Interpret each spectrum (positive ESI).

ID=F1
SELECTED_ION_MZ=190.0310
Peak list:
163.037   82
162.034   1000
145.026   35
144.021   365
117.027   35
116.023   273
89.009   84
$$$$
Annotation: Reads as calcium adduct ion (CaC6H13NOCl+). (p = 0.62). Retention time: 1.6 min.

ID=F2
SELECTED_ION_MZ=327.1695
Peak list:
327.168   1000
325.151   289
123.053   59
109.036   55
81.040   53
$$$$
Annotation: Tentative composition C17H24N2NaO3+. A better scan would help confirm this. Retention time: 2.7 min.

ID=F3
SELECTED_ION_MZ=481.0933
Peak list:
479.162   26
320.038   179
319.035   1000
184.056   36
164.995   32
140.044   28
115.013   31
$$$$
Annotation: No confident match or formula. Retention time: 2.8 min.

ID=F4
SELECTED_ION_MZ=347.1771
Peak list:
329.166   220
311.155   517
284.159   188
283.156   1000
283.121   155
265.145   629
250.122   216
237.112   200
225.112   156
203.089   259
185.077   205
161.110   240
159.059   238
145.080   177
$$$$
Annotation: Ranked ion formulas (unconfirmed): C22H23N2O2+ (score 0.35, explains 31%). Mass differences fit H2O to 329.166, 2 H2O to 311.155. Retention time: 3.2 min.

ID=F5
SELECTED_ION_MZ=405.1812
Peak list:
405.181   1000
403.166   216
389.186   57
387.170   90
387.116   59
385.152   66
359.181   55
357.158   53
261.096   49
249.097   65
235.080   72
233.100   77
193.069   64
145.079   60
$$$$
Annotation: Ranked ion formulas (unconfirmed): C16H29N4O6S+ (score 0.22, explains 58%). Mass differences fit H2O to 387.170. Retention time: 3.4 min.

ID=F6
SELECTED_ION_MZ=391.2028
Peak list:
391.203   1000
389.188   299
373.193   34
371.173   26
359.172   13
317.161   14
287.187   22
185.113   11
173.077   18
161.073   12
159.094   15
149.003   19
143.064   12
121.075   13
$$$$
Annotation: Tentative composition C24H27N2O3+. A better scan would help confirm this. Retention time: 3.5 min.

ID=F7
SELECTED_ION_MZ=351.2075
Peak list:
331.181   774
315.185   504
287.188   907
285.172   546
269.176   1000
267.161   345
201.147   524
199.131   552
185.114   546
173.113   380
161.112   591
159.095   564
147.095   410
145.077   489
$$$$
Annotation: Mass differences fit 2 H2O to 315.185. Retention time: 3.5 min.

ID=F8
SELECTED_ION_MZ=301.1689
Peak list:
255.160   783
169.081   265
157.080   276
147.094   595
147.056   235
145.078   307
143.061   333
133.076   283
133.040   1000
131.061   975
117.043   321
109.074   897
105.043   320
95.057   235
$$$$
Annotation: Small ions: 133.076 C8H9N2+. Retention time: 3.5 min.

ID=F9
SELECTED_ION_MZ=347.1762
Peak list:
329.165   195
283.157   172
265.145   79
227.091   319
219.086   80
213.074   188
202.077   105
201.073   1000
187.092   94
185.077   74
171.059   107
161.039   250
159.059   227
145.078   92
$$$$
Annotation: Tentative composition C22H23N2O2+. This ion alone may not settle the call. Some main peaks are unassigned, so the spectrum may be mixed. Retention time: 3.5 min.

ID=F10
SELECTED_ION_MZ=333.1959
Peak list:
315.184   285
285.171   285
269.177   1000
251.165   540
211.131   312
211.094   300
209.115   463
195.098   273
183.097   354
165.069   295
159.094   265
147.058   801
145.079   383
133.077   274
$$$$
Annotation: Mass differences fit H2O to 315.184. Retention time: 3.6 min.

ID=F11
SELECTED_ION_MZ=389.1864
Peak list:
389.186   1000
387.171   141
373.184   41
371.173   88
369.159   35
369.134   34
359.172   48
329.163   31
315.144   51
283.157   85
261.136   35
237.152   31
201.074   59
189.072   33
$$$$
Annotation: Tentative composition C24H25N2O3+. A better scan would help confirm this. Retention time: 3.6 min.

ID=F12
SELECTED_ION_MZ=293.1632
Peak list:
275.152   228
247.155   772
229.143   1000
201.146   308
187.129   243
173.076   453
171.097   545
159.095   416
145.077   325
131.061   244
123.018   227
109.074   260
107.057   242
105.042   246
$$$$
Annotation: Mass differences fit H2O to 275.152. Small ions: 131.061 C8H7N2+. Retention time: 3.6 min.

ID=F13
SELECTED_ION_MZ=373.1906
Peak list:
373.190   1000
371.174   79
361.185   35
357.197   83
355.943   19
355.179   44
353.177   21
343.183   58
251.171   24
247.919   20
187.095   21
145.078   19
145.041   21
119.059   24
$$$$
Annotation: Mass differences fit H2O to 355.179. Retention time: 3.7 min.

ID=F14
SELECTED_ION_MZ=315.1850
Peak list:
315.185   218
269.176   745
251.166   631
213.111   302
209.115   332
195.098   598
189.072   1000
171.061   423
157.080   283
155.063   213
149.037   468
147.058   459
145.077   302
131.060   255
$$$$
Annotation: Small ions: 131.060 C8H7N2+. Retention time: 3.9 min.

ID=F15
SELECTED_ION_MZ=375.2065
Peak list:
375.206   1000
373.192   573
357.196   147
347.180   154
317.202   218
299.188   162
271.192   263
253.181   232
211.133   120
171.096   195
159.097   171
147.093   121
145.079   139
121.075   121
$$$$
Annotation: Mass differences fit H2O to 357.196. Retention time: 3.9 min.

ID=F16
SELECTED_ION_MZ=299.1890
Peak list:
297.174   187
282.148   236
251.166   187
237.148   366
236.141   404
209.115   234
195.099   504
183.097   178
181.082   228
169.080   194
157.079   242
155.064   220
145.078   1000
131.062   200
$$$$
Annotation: Not annotated. Retention time: 3.9 min.

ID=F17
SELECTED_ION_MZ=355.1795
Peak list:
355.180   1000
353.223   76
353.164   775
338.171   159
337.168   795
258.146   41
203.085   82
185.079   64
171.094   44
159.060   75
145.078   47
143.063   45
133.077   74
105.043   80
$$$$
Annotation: Ranked ion formulas (unconfirmed): C15H31O7S+ (score 0.11, explains 36%). Mass differences fit H2O to 337.168. Retention time: 4.0 min.

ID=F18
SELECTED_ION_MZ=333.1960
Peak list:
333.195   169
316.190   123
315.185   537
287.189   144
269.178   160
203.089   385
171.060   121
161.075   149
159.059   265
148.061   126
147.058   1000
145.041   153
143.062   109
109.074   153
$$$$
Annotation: Mass differences fit H2O to 315.185, CH2O2 to 287.189. Retention time: 4.0 min.

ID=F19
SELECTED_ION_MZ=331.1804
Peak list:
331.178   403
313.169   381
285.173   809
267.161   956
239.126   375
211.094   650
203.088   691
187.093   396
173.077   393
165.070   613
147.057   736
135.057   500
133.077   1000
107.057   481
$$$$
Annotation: Mass differences fit H2O to 313.169. Retention time: 4.1 min.

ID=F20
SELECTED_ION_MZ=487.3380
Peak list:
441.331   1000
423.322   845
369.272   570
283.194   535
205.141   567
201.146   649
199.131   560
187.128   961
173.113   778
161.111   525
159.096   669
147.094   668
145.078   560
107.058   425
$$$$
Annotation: Mass differences fit CH2O2 to 441.331, CH2O2 + H2O to 423.322. Retention time: 4.2 min.

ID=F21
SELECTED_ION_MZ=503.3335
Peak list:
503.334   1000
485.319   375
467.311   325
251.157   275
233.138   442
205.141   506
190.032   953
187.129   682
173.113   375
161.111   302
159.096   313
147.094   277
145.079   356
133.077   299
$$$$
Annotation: Mass differences fit 2 H2O to 467.311. Retention time: 4.2 min.

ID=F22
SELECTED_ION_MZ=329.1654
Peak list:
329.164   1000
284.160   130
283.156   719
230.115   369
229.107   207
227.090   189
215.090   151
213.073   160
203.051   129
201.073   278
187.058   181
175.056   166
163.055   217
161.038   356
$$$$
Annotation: Unknown. Retention time: 4.2 min.

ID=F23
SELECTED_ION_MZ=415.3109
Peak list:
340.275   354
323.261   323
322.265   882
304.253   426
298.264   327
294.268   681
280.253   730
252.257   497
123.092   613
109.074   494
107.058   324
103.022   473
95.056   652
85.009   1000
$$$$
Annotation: Small ions: 123.092 C7H11N2+. Retention time: 4.3 min.

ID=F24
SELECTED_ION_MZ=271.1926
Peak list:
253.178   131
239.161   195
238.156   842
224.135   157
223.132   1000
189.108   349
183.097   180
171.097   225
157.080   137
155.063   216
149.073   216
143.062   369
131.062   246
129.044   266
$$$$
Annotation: Small ions: 129.044 C8H5N2+. Retention time: 4.4 min.

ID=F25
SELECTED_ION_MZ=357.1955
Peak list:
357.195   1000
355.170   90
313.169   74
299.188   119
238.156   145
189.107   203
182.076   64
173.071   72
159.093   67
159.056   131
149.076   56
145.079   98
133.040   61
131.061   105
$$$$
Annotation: Small ions: 131.061 C8H7N2+. Retention time: 4.4 min.

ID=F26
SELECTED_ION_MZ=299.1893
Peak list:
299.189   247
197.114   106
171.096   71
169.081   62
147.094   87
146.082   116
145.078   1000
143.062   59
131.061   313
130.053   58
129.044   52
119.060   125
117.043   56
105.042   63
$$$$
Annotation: Ranked ion formulas (unconfirmed): C16H28ClN2O+ (score 0.13, explains 46%). Retention time: 4.4 min.

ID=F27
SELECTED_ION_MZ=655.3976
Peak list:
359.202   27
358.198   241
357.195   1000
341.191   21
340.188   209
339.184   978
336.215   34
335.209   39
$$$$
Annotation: Ion formula C40H56NaO6+; adduct and structure open. Some main peaks are unassigned, so the spectrum may be mixed. Retention time: 4.4 min.

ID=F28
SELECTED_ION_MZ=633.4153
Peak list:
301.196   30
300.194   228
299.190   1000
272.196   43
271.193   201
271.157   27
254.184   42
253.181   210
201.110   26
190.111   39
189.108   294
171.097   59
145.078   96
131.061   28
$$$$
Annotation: Ion formula C40H57O6+; adduct and structure open. This ion alone may not settle the call. Some main peaks are unassigned, so the spectrum may be mixed. Retention time: 4.4 min.

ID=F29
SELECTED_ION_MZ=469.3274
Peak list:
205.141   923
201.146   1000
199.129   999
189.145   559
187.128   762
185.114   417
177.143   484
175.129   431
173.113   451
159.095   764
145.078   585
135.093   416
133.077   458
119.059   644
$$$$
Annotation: No annotation. Retention time: 4.5 min.

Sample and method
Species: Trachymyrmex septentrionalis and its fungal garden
Acquired on: impact HD
Extract: dichloromethane:methanol 2:1
Latitude and longitude as deposited: 34.93 N, 79.35 W
Material: fungus garden
Dataset: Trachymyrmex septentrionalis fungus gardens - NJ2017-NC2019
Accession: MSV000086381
